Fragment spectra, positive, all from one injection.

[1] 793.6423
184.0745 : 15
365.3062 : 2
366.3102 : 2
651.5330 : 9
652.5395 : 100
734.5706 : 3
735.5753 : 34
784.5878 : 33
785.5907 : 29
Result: Probably PC 35:0, C43H86NO8P, as [M+NH4]+. Confidence 0.72. tR 405 s.
Peak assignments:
184.0745 = C5H15NO4P+
651.5330 = C36H76O7P+

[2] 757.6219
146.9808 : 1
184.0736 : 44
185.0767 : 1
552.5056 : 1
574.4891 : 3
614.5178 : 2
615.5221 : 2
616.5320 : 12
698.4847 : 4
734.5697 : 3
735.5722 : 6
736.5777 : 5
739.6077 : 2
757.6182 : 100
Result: Probably SM 38:2;O2, C43H85N2O6P, as [M+H]+. Confidence 0.78. tR 407 s.
Peak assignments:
184.0736 = C5H15NO4P+
615.5221 = C35H72N2O4P+
757.6182 = C43H86N2O6P+ precursor

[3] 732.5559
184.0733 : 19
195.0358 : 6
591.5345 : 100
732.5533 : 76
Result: Tentative composition C40H79NO8P+. Confidence 0.89. tR 428 s.
Peak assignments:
184.0733 = C5H15NO4P+
591.5345 = C38H71O4+
732.5533 = C40H79NO8P+ precursor

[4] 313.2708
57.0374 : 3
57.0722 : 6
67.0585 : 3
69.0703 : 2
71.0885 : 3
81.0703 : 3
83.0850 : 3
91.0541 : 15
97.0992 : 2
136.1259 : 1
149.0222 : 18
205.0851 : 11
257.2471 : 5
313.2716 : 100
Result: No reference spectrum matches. No confident formula. Low-mass fragments fit 91.0541 C7H7+, 83.0850 C6H11+, 81.0703 C6H9+, 69.0703 C5H9+. tR 430 s.

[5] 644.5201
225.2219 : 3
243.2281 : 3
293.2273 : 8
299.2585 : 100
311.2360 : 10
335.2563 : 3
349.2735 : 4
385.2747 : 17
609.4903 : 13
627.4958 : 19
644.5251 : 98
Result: Tentative composition C40H70NO5+. tR 431 s.
Peak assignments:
293.2273 = C22H29+
299.2585 = C18H35O3+
311.2360 = C22H31O+
385.2747 = C25H37O3+
609.4903 = C40H65O4+
627.4958 = C40H67O5+
644.5251 = C40H70NO5+ precursor

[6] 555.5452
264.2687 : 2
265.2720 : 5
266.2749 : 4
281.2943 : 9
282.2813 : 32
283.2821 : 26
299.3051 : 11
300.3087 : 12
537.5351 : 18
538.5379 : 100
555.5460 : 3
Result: Tentative composition C34H71N2O3+. This ion alone may not settle the call. tR 432 s.

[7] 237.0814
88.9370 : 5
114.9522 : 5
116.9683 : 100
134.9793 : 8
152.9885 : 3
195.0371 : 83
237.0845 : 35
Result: Reads as calcium adduct ion (CaC8H21O3S+). Confidence 0.93. tR 440 s.

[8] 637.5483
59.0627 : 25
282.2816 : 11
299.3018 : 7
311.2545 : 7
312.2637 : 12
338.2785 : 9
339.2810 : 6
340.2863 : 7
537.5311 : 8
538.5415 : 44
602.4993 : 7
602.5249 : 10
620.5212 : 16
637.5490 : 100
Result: Tentative composition C38H73N2O5+. This ion alone may not settle the call. tR 440 s.

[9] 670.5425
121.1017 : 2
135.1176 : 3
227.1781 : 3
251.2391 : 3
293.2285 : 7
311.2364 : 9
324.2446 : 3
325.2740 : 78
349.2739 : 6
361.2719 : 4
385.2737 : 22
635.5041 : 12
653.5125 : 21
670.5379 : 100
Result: Tentative composition C42H72NO5+. tR 441 s.
Peak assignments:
251.2391 = C17H31O+
293.2285 = C22H29+
311.2364 = C22H31O+
325.2740 = C20H37O3+
349.2739 = C22H37O3+
385.2737 = C25H37O3+
635.5041 = C42H67O4+
653.5125 = C42H69O5+
670.5379 = C42H72NO5+ precursor

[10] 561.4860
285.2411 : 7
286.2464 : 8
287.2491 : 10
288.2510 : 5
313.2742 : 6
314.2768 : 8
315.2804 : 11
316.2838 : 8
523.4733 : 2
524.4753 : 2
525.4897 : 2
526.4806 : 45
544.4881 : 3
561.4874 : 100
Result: Tentative composition C36H65O4+. tR 443 s.

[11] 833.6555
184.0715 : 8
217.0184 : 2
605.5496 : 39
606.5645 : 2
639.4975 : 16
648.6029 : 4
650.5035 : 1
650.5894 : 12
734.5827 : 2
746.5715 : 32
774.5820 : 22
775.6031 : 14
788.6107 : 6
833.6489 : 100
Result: Tentative composition C47H91N2NaO6P+. Confidence 0.86. tR 449 s.
Peak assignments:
774.5820 = C44H82NNaO6P+
775.6031 = C45H85NaO6P+
788.6107 = C46H86NaO6P+•
833.6489 = C47H91N2NaO6P+ precursor

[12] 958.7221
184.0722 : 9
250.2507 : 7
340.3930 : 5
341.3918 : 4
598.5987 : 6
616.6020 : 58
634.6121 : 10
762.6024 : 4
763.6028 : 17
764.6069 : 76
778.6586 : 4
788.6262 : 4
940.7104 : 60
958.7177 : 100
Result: Probably Hex2Cer 41:2;O2, C53H99NO13, as [M+H]+. Confidence 0.82. tR 449 s.
Peak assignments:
184.0722 = C9H12O4+•
340.3930 = C23H50N+
616.6020 = C41H78NO2+
634.6121 = C41H80NO3+
764.6069 = C45H82NO8+
778.6586 = C47H88NO7+
788.6262 = C44H86NO10+
940.7104 = C53H98NO12+
958.7177 = C53H100NO13+ precursor

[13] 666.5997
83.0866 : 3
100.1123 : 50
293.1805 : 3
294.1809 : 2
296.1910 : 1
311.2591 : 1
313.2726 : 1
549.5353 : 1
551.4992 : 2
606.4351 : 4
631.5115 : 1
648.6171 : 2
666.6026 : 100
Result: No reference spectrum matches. No confident formula. Low-mass fragments fit 100.1123 C6H14N+, 83.0866 C6H11+. tR 454 s.

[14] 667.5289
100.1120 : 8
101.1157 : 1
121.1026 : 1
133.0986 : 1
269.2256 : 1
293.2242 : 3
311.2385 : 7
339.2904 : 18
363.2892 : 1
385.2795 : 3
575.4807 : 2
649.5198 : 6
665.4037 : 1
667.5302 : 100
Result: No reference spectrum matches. No confident formula. Mass differences fit H2O to 649.5198. Low-mass fragments fit 100.1120 C6H14N+. tR 456 s.

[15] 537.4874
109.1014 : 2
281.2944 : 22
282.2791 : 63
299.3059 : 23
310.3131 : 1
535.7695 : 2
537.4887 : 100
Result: Tentative composition C34H65O4+. This ion alone may not settle the call. tR 458 s.

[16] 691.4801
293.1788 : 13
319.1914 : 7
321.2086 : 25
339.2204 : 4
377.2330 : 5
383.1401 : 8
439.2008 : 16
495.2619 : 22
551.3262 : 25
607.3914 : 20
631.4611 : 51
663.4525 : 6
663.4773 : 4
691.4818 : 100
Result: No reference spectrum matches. No confident formula. Mass differences fit C2H4 to 663.4525, C2H4O2 to 631.4611. tR 459 s.

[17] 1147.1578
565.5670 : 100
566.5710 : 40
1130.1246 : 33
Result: The ion is C72H148N5O4+. This ion alone may not settle the call. Much of the strong signal is not assigned to this ion. tR 469 s.

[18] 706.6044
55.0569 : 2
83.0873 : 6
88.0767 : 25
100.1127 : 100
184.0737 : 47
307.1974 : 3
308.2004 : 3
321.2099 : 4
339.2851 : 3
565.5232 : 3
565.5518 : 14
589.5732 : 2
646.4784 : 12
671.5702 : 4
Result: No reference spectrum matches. No confident formula. Low-mass fragments fit 100.1127 C6H14N+, 88.0767 C4H10NO+. tR 471 s.

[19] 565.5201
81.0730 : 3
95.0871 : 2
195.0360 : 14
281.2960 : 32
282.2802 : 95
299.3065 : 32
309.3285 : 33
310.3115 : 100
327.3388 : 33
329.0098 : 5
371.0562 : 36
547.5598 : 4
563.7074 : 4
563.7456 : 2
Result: The ion is C36H69O4+. This ion alone may not settle the call. tR 486 s.

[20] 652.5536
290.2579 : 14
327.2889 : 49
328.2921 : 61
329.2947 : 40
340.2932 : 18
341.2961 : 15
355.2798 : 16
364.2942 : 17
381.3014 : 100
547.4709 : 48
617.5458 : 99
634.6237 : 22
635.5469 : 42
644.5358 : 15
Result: Tentative composition C39H74NO6+. A better scan would help confirm this. Confidence 0.86. tR 487 s.
Peak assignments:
327.2889 = C20H39O3+
381.3014 = C23H41O4+
547.4709 = C35H63O4+
635.5469 = C39H73NO5+•

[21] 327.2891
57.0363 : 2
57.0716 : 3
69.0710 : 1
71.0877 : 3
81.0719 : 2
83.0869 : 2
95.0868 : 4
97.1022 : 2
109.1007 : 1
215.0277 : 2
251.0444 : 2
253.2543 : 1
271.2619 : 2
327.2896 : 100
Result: Tentative composition C20H39O3+. A better scan would help confirm this. tR 491 s.

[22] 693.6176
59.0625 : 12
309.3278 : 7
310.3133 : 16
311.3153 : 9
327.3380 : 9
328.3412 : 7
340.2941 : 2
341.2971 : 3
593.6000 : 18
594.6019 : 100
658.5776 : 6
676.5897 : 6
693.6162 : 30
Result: Tentative composition C42H81N2O5+. This ion alone may not settle the call. tR 500 s.

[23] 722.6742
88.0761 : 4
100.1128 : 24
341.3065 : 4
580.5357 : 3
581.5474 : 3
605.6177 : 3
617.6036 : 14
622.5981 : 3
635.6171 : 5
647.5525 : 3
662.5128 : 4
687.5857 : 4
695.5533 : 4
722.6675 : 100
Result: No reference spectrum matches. No confident formula. Low-mass fragments fit 100.1128 C6H14N+, 88.0761 C4H10NO+. tR 504 s.

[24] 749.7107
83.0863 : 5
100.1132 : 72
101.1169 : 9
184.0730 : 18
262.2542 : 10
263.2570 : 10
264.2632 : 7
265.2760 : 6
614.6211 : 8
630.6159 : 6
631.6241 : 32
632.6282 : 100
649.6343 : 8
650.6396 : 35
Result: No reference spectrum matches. Formula candidates: C47H93N2O4+ (score 0.12, explains 77%). Low-mass fragments fit 100.1132 C6H14N+. tR 515 s.

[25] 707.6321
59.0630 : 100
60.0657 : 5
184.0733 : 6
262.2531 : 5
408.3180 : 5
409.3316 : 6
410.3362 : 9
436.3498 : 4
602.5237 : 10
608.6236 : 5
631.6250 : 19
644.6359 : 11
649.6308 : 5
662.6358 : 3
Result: Tentative composition C43H83N2O5+. This ion alone may not settle the call. tR 517 s.

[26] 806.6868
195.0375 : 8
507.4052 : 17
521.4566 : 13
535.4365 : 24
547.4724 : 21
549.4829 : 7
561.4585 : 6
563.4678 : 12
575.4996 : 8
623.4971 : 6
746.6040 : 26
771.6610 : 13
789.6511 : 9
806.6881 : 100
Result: Tentative composition C49H92NO7+. Confidence 0.56. tR 520 s.
Peak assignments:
507.4052 = C31H55O5+
521.4566 = C33H61O4+
535.4365 = C33H59O5+
547.4724 = C35H63O4+
563.4678 = C35H63O5+
746.6040 = C46H82O7+•
806.6881 = C49H92NO7+ precursor

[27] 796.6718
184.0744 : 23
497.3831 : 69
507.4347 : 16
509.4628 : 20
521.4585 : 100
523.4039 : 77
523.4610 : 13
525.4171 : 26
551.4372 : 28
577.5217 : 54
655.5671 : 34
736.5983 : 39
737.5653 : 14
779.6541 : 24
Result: Tentative composition C47H90NO8+. A better scan would help confirm this. Confidence 0.71. tR 524 s.
Peak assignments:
184.0744 = C9H12O4+•
497.3831 = C29H53O6+
521.4585 = C33H61O4+
523.4039 = C31H55O6+
525.4171 = C31H57O6+
577.5217 = C37H69O4+

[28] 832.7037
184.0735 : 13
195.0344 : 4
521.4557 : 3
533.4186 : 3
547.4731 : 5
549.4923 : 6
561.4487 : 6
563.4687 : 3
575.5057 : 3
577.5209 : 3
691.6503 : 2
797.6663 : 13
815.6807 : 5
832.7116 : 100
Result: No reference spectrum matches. No confident formula. Mass differences fit NH3 to 815.6807, H2O + NH3 to 797.6663. tR 530 s.

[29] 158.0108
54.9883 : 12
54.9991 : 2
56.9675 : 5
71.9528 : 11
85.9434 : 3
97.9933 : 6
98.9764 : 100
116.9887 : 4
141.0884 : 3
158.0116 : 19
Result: Reads as inorganic or metal-containing ion. Confidence 0.80. tR 534 s.

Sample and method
Organism or sample type: Homo sapiens
Material: cultured liver cells
Method: positive mode QTOF
Strain: Huh-7
Project: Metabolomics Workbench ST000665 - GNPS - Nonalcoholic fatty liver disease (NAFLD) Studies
Tags: Metabolomics Workbench, ST000665, MS analysis
